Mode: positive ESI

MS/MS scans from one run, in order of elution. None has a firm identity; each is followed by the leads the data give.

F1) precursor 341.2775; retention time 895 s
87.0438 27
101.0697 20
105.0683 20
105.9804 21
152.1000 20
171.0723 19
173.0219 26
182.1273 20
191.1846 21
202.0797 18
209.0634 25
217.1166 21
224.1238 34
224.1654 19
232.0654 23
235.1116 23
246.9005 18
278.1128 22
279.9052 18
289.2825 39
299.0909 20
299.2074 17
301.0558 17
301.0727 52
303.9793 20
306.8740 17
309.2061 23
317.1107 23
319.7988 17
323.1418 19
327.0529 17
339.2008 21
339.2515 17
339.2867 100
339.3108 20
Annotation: Fragments with one fitting formula: 101.0697 C4H9N2O+, 87.0438 C4H7O2+.

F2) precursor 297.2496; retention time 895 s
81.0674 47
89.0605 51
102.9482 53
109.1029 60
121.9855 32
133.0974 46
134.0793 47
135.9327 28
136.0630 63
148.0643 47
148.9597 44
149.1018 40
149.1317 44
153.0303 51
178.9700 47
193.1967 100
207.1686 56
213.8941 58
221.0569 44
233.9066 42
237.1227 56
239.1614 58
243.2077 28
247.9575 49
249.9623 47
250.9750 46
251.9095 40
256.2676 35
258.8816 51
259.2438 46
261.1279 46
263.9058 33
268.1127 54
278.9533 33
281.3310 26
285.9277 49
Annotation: Fragments with one fitting formula: 89.0605 C4H9O2+.

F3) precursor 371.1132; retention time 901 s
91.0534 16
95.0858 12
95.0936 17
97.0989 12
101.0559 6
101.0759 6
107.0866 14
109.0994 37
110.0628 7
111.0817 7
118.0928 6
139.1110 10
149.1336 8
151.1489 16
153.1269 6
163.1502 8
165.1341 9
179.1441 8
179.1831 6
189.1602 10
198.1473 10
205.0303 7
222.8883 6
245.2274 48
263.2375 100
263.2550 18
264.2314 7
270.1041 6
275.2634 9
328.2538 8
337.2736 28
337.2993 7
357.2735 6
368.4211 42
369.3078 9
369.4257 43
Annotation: Fragments with one fitting formula: 163.1502 C12H19+, 151.1489 C11H19+, 149.1336 C11H17+, 107.0866 C8H11+.

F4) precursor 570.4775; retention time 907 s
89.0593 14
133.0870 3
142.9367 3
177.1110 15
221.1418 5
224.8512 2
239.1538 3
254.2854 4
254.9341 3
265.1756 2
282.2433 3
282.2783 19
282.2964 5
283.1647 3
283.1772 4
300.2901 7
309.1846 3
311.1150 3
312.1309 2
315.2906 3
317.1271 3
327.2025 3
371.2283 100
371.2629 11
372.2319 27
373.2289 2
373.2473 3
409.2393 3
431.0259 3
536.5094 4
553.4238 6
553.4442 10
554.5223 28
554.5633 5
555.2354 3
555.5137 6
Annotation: Best ion formula, uncertain: C33H64NO6+. This spectrum alone may not be enough to confirm it.

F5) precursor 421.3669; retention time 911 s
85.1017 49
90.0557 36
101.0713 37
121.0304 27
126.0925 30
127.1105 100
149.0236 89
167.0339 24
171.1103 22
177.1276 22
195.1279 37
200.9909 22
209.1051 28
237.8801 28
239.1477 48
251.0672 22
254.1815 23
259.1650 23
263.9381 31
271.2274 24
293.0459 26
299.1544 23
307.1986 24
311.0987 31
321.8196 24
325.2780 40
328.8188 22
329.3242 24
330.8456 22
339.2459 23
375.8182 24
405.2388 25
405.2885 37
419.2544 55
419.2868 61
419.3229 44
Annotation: Fragments with one fitting formula: 101.0713 C4H9N2O+, 90.0557 C3H8NO2+, 85.1017 C6H13+.

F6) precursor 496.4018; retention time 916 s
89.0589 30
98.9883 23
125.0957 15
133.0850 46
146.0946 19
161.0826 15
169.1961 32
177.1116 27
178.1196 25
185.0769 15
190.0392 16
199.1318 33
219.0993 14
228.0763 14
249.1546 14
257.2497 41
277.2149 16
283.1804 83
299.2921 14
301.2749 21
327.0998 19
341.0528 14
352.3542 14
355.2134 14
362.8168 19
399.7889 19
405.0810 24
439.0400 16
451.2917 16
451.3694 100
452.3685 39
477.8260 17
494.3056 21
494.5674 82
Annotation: Fragments with one fitting formula: 169.1961 C12H25+, 89.0589 C4H9O2+.

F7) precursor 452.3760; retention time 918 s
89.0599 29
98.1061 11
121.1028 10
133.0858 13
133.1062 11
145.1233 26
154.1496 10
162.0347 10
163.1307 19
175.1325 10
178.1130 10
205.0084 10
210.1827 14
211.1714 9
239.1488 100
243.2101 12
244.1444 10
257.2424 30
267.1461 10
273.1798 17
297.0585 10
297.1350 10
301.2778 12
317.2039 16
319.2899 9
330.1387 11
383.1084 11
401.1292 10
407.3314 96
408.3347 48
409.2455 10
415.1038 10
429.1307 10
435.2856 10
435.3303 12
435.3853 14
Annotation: Fragments with one fitting formula: 121.1028 C9H13+, 89.0599 C4H9O2+.

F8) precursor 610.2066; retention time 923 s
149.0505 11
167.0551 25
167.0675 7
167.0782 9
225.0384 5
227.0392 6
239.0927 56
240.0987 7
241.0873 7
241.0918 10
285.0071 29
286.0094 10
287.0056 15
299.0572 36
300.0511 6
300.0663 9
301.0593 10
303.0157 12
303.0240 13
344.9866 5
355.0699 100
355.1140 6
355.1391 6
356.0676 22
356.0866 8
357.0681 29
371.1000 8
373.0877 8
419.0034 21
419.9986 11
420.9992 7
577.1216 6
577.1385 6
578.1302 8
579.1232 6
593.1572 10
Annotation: Reads as siloxane background ion.
